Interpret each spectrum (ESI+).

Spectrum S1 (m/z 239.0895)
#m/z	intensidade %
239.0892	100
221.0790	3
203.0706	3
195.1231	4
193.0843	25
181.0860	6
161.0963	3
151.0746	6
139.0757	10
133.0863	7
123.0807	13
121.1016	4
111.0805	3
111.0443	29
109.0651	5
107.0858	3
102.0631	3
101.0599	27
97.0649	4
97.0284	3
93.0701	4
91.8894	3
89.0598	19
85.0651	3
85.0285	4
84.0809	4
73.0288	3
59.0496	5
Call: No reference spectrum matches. Formula: undetermined. Mass differences fit H2O to 221.0790, CH2O2 to 193.0843. By mass alone: 133.0863 C6H13O3+, 111.0805 C7H11O+, 111.0443 C6H7O2+, 109.0651 C7H9O+, 107.0858 C8H11+, 101.0599 C5H9O2+, 97.0649 C6H9O+, 97.0284 C5H5O2+, 93.0701 C7H9+, 89.0598 C4H9O2+, 85.0651 C5H9O+, 85.0285 C4H5O2+, 84.0809 C5H10N+, 73.0288 C3H5O2+, 59.0496 C3H7O+. RT 2.2 min.

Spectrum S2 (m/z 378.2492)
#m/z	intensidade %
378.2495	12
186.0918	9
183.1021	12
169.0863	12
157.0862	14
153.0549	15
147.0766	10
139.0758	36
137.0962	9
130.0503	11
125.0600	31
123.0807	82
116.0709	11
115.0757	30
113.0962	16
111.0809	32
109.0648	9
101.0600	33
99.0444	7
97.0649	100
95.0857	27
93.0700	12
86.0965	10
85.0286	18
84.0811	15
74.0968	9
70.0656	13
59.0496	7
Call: C18H36NO7+; most likely C18H32O7 as [M+NH4]+. No structure assigned. RT 2.2 min.
Peaks: 378.2495 C18H36NO7+ (precursor); 186.0918 C12H12NO+; 183.1021 C10H15O3+; 169.0863 C9H13O3+; 157.0862 C8H13O3+; 153.0549 C8H9O3+; 139.0758 C8H11O2+; 137.0962 C9H13O+; 125.0600 C7H9O2+; 115.0757 C6H11O2+; 113.0962 C7H13O+; 111.0809 C7H11O+; 109.0648 C7H9O+; 101.0600 C5H9O2+; 99.0444 C5H7O2+; 97.0649 C6H9O+; 95.0857 C7H11+; 93.0700 C7H9+; 85.0286 C4H5O2+; 59.0496 C3H7O+
Ranked candidates for C18H32O7 [M+NH4]+: CC1(C)OCC(C2OC(C)(C)OC2CC2OOC(C)(C)C(C)(C)O2)O1, p=5%; CC1(C)OCC(C2OC(C)(C)OC2C2OC(C)(C)OC2CCCO)O1, p=5%; none of these, p=90%

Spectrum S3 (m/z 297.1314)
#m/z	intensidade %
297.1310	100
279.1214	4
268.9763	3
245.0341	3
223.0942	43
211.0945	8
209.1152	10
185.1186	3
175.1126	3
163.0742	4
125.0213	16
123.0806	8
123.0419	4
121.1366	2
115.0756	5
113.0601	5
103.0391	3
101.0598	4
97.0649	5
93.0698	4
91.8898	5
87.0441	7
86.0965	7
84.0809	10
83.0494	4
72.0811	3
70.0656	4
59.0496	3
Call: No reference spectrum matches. Formula: undetermined. By mass alone: 115.0756 C6H11O2+, 113.0601 C6H9O2+, 103.0391 C4H7O3+, 101.0598 C5H9O2+, 97.0649 C6H9O+, 93.0698 C7H9+, 87.0441 C4H7O2+, 86.0965 C5H12N+, 84.0809 C5H10N+, 83.0494 C5H7O+, 72.0811 C4H10N+, 70.0656 C4H8N+, 59.0496 C3H7O+. RT 2.3 min.

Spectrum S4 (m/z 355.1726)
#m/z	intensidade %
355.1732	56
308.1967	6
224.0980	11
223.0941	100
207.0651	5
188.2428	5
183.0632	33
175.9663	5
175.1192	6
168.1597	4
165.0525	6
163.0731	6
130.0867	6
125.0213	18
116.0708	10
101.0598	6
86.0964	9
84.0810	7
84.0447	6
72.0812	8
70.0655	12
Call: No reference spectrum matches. Formula: undetermined. By mass alone: 130.0867 C6H12NO2+, 116.0708 C5H10NO2+, 101.0598 C5H9O2+, 86.0964 C5H12N+, 84.0810 C5H10N+, 84.0447 C4H6NO+, 72.0812 C4H10N+, 70.0655 C4H8N+. RT 2.3 min.

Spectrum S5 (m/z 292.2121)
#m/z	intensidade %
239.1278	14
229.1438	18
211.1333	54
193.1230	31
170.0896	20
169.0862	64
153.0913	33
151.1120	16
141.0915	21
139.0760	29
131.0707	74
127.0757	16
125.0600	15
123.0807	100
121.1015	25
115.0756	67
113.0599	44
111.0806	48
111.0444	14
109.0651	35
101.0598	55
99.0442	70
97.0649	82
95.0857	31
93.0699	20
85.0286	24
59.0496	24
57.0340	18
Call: Ion formula probably C14H30NO5+. Another ion of the same compound would help confirm this. RT 2.3 min.
Peaks: 229.1438 C12H21O4+ (loss of C2H9NO); 211.1333 C12H19O3+ (loss of C2H11NO2); 193.1230 C12H17O2+ (loss of C2H13NO3); 153.0913 C9H13O2+; 151.1120 C10H15O+; 141.0915 C8H13O2+; 139.0760 C8H11O2+; 131.0707 C6H11O3+; 127.0757 C7H11O2+; 125.0600 C7H9O2+; 115.0756 C6H11O2+; 113.0599 C6H9O2+; 111.0806 C7H11O+; 111.0444 C6H7O2+; 109.0651 C7H9O+; 101.0598 C5H9O2+; 99.0442 C5H7O2+; 97.0649 C6H9O+; 95.0857 C7H11+; 93.0699 C7H9+; 85.0286 C4H5O2+; 59.0496 C3H7O+; 57.0340 C3H5O+

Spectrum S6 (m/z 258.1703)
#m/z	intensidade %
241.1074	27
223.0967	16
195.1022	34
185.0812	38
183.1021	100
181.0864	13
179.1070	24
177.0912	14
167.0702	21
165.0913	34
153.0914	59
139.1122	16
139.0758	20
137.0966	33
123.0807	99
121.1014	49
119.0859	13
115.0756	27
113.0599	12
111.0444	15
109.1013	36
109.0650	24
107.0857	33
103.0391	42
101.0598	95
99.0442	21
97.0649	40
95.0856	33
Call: C13H24NO4+; most likely C13H20O4 as [M+NH4]+. No structure assigned. RT 2.3 min.
Peaks: 195.1022 C11H15O3+ (loss of C2H9NO); 185.0812 C9H13O4+ (loss of C4H11N); 183.1021 C10H15O3+ (loss of C3H9NO); 181.0864 C10H13O3+ (loss of C3H11NO); 179.1070 C11H15O2+ (loss of C2H9NO2); 177.0912 C11H13O2+ (loss of C2H11NO2); 165.0913 C10H13O2+ (loss of C3H11NO2); 153.0914 C9H13O2+; 139.1122 C9H15O+; 139.0758 C8H11O2+; 137.0966 C9H13O+; 119.0859 C9H11+; 115.0756 C6H11O2+; 113.0599 C6H9O2+; 111.0444 C6H7O2+; 109.1013 C8H13+; 109.0650 C7H9O+; 107.0857 C8H11+; 103.0391 C4H7O3+; 101.0598 C5H9O2+; 99.0442 C5H7O2+; 97.0649 C6H9O+; 95.0856 C7H11+

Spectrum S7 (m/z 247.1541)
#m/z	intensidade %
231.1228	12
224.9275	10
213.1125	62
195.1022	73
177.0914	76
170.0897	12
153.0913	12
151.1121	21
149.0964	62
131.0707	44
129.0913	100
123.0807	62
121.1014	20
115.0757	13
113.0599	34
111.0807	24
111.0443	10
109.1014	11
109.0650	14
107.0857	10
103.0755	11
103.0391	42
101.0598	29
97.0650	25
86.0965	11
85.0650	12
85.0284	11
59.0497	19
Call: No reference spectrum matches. Formula: undetermined. By mass alone: 131.0707 C6H11O3+, 129.0913 C7H13O2+, 115.0757 C6H11O2+, 113.0599 C6H9O2+, 111.0807 C7H11O+, 109.1014 C8H13+, 103.0755 C5H11O2+, 103.0391 C4H7O3+, 101.0598 C5H9O2+, 97.0650 C6H9O+, 86.0965 C5H12N+, 85.0650 C5H9O+, 85.0284 C4H5O2+, 59.0497 C3H7O+. RT 2.3 min.

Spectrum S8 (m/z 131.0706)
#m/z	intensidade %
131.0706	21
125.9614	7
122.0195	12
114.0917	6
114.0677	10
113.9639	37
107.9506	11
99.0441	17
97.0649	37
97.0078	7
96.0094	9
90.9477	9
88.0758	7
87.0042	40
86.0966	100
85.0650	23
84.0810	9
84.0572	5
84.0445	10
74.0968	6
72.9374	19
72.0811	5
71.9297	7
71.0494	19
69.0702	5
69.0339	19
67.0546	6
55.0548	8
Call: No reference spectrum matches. Formula: undetermined. Mass differences fit CH4O to 99.0441, CH2O2 to 85.0650, C2H4O2 to 71.0494. By mass alone: 99.0441 C5H7O2+, 97.0649 C6H9O+, 85.0650 C5H9O+, 84.0445 C4H6NO+, 71.0494 C4H7O+, 69.0702 C5H9+, 69.0339 C4H5O+, 67.0546 C5H7+, 55.0548 C4H7+. RT 2.3 min.

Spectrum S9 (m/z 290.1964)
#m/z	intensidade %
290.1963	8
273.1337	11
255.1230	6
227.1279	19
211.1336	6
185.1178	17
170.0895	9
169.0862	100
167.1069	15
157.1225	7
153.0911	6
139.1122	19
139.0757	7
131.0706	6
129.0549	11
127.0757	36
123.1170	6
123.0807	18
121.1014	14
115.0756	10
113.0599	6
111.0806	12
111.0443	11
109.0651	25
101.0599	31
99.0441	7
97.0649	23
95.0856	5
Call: Ion formula probably C14H28NO5+. RT 2.3 min.
Peaks: 290.1963 C14H28NO5+ (precursor); 227.1279 C12H19O4+ (loss of C2H9NO); 211.1336 C12H19O3+ (loss of C2H9NO2); 185.1178 C10H17O3+; 157.1225 C9H17O2+; 153.0911 C9H13O2+; 139.1122 C9H15O+; 139.0757 C8H11O2+; 131.0706 C6H11O3+; 129.0549 C6H9O3+; 127.0757 C7H11O2+; 123.1170 C9H15+; 115.0756 C6H11O2+; 113.0599 C6H9O2+; 111.0806 C7H11O+; 111.0443 C6H7O2+; 109.0651 C7H9O+; 101.0599 C5H9O2+; 99.0441 C5H7O2+; 97.0649 C6H9O+; 95.0856 C7H11+

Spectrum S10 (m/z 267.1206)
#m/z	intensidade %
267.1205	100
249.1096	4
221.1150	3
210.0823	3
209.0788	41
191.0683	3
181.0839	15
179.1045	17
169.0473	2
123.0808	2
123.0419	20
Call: C12H20NaO5+; most likely C12H20O5 as [M+Na]+. No structure assigned. RT 2.3 min.
Peaks: 267.1205 C12H20NaO5+ (precursor); 249.1096 C12H18NaO4+ (loss of H2O); 221.1150 C11H18NaO3+ (loss of CH2O2); 209.0788 C9H14NaO4+ (loss of C3H6O); 191.0683 C9H12NaO3+ (loss of C3H8O2); 181.0839 C8H14NaO3+ (loss of C4H6O2); 179.1045 C9H16NaO2+ (loss of C3H4O3); 169.0473 C6H10NaO4+ (loss of C6H10O); 123.0419 C5H8NaO2+

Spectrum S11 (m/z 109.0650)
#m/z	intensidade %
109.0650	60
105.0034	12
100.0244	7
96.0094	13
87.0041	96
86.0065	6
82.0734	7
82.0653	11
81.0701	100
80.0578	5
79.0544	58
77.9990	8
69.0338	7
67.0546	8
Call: The ion is C7H9O+. This scan alone may not settle the call. RT 2.3 min.
Peaks: 109.0650 C7H9O+ (precursor); 81.0701 C6H9+ (loss of CO); 79.0544 C6H7+ (loss of CH2O); 69.0338 C4H5O+ (loss of C3H4); 67.0546 C5H7+ (loss of C2H2O)
Ranked candidates for C7H8O [M+H]+: Benzyl alcohol, OCc1ccccc1, p=6%; 2-propenylfuran, CC=Cc1ccco1, p=4%; none of these, p=90%

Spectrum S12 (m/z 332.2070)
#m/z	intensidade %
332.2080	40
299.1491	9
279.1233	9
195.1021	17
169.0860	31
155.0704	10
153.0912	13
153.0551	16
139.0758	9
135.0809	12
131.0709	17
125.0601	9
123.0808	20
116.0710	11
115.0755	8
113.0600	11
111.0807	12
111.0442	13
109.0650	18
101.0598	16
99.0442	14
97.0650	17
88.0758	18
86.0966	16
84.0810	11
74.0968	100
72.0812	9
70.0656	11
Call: Ion formula probably C16H30NO6+. This scan alone may not settle the call. RT 2.3 min.
Peaks: 332.2080 C16H30NO6+ (precursor); 169.0860 C9H13O3+; 155.0704 C8H11O3+; 153.0912 C9H13O2+; 153.0551 C8H9O3+; 139.0758 C8H11O2+; 135.0809 C9H11O+; 131.0709 C6H11O3+; 125.0601 C7H9O2+; 116.0710 C5H10NO2+; 115.0755 C6H11O2+; 113.0600 C6H9O2+; 111.0807 C7H11O+; 111.0442 C6H7O2+; 109.0650 C7H9O+; 101.0598 C5H9O2+; 99.0442 C5H7O2+; 97.0650 C6H9O+; 88.0758 C4H10NO+; 86.0966 C5H12N+; 84.0810 C5H10N+; 74.0968 C4H12N+; 72.0812 C4H10N+; 70.0656 C4H8N+

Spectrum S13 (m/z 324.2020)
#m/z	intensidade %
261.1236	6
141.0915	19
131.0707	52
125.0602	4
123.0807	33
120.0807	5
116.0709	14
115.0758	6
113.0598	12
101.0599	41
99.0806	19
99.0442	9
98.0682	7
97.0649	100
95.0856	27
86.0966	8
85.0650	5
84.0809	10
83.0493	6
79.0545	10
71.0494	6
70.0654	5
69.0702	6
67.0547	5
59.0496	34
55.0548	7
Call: C14H30NO7+; most likely C14H26O7 as [M+NH4]+. No structure assigned. RT 2.4 min.
Peaks: 141.0915 C8H13O2+; 131.0707 C6H11O3+; 125.0602 C7H9O2+; 115.0758 C6H11O2+; 113.0598 C6H9O2+; 101.0599 C5H9O2+; 99.0806 C6H11O+; 99.0442 C5H7O2+; 97.0649 C6H9O+; 95.0856 C7H11+; 85.0650 C5H9O+; 83.0493 C5H7O+; 79.0545 C6H7+; 71.0494 C4H7O+; 69.0702 C5H9+; 67.0547 C5H7+; 59.0496 C3H7O+; 55.0548 C4H7+

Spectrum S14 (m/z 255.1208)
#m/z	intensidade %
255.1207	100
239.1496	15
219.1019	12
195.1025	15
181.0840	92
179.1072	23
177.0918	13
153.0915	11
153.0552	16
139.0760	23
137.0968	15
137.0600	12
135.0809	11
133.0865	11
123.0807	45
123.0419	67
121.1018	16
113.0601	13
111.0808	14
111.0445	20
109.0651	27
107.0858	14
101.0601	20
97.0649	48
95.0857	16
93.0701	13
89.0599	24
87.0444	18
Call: Ion formula probably C11H20NaO5+. This spectrum alone may not be enough to confirm it. RT 2.4 min.
Peaks: 255.1207 C11H20NaO5+ (precursor); 195.1025 C11H15O3+ (loss of H5NaO2); 181.0840 C8H14NaO3+ (loss of C3H6O2); 179.1072 C11H15O2+ (loss of H5NaO3); 177.0918 C11H13O2+ (loss of H7NaO3); 153.0915 C9H13O2+; 153.0552 C8H9O3+; 139.0760 C8H11O2+; 137.0968 C9H13O+; 137.0600 C8H9O2+; 135.0809 C9H11O+; 133.0865 C6H13O3+; 123.0419 C5H8NaO2+; 113.0601 C6H9O2+; 111.0808 C7H11O+; 111.0445 C6H7O2+; 109.0651 C7H9O+; 107.0858 C8H11+; 101.0601 C5H9O2+; 97.0649 C6H9O+; 95.0857 C7H11+; 93.0701 C7H9+; 89.0599 C4H9O2+; 87.0444 C4H7O2+

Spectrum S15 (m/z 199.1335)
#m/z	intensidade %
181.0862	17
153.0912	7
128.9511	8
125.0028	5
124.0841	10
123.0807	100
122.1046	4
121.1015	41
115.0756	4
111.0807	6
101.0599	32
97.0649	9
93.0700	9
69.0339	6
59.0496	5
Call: C11H19O3+; most likely C11H18O3 as [M+H]+. No structure assigned. RT 2.4 min.
Peaks: 153.0912 C9H13O2+ (loss of C2H6O); 115.0756 C6H11O2+ (loss of C5H8O); 111.0807 C7H11O+ (loss of C4H8O2); 101.0599 C5H9O2+ (loss of C6H10O); 97.0649 C6H9O+; 93.0700 C7H9+; 69.0339 C4H5O+; 59.0496 C3H7O+

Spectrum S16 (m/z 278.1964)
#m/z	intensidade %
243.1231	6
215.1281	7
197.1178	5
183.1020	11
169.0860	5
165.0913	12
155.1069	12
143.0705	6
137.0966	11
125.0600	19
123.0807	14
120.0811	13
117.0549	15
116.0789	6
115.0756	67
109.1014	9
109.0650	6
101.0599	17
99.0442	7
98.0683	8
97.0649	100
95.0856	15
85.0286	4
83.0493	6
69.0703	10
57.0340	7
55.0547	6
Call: C13H28NO5+; most likely C13H24O5 as [M+NH4]+. No structure assigned. RT 2.4 min.
Peaks: 215.1281 C11H19O4+ (loss of C2H9NO); 197.1178 C11H17O3+ (loss of C2H11NO2); 183.1020 C10H15O3+ (loss of C3H13NO2); 165.0913 C10H13O2+; 143.0705 C7H11O3+; 137.0966 C9H13O+; 125.0600 C7H9O2+; 117.0549 C5H9O3+; 115.0756 C6H11O2+; 109.1014 C8H13+; 109.0650 C7H9O+; 101.0599 C5H9O2+; 99.0442 C5H7O2+; 97.0649 C6H9O+; 95.0856 C7H11+; 85.0286 C4H5O2+; 83.0493 C5H7O+; 69.0703 C5H9+; 57.0340 C3H5O+; 55.0547 C4H7+

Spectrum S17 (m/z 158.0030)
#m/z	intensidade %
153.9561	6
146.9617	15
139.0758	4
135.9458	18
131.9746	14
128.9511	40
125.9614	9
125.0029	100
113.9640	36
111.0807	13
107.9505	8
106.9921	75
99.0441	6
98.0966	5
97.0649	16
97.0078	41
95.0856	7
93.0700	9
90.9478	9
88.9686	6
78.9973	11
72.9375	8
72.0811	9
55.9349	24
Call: Likely iron adduct ion: FeC5H10O2+. This scan alone may not settle the call. RT 2.4 min.

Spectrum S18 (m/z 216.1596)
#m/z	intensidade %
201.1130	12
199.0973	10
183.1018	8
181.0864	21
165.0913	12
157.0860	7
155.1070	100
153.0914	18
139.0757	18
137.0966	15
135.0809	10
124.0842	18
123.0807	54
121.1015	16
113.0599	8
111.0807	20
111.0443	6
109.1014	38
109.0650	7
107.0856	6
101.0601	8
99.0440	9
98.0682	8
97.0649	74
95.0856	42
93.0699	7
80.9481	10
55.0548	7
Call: C11H22NO3+; most likely C11H18O3 as [M+NH4]+. No structure assigned. RT 2.4 min.
Peaks: 157.0860 C8H13O3+ (loss of C3H9N); 155.1070 C9H15O2+ (loss of C2H7NO); 153.0914 C9H13O2+ (loss of C2H9NO); 139.0757 C8H11O2+ (loss of C3H11NO); 137.0966 C9H13O+ (loss of C2H9NO2); 135.0809 C9H11O+ (loss of C2H11NO2); 113.0599 C6H9O2+; 111.0807 C7H11O+; 111.0443 C6H7O2+; 109.1014 C8H13+; 109.0650 C7H9O+; 107.0856 C8H11+; 101.0601 C5H9O2+; 99.0440 C5H7O2+; 97.0649 C6H9O+; 95.0856 C7H11+; 93.0699 C7H9+; 55.0548 C4H7+

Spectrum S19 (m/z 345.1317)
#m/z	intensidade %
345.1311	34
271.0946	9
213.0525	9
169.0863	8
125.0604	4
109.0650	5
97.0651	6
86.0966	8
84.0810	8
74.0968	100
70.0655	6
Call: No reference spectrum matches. Formula: undetermined. By mass alone: 109.0650 C7H9O+, 97.0651 C6H9O+, 86.0966 C5H12N+, 84.0810 C5H10N+, 74.0968 C4H12N+, 70.0655 C4H8N+. RT 2.4 min.

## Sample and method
Organism: Mus musculus
MS platform: Q Exactive
Sample: material: feces; treatment: mono-colonized with Paraprevotella clara
Study: Mono-Colonized GF Reporter Mice
Keywords: Germ-free, Mouse
Repository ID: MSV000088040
